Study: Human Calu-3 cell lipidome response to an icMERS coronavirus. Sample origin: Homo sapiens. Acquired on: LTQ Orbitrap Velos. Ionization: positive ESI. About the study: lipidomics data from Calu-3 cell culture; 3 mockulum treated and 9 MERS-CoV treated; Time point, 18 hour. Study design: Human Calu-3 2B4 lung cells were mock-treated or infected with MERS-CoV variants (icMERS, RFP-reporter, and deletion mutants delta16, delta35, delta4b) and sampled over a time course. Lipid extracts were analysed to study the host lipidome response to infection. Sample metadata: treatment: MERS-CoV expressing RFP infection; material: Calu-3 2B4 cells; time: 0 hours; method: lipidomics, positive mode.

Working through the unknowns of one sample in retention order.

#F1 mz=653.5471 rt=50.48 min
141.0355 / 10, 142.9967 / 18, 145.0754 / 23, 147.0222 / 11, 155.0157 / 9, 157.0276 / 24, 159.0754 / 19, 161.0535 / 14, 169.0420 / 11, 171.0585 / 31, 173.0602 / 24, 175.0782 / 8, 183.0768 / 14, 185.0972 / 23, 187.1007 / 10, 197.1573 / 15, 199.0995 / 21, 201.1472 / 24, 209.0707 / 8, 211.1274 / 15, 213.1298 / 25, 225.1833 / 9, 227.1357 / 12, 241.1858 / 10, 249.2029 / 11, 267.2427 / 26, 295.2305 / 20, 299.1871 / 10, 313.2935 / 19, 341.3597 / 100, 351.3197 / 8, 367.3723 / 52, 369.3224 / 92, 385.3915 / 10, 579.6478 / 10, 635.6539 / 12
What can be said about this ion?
The ion is C43H73O4+. This scan alone may not settle the call. Some main peaks are unassigned, so the spectrum may be mixed.

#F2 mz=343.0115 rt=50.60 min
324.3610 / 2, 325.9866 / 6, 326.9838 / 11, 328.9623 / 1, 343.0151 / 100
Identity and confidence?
Reads as inorganic or metal-containing ion. (p = 0.80)

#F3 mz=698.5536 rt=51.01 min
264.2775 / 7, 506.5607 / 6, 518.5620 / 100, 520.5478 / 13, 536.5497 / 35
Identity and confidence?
Reads as inorganic or metal-containing ion. (p = 0.80)
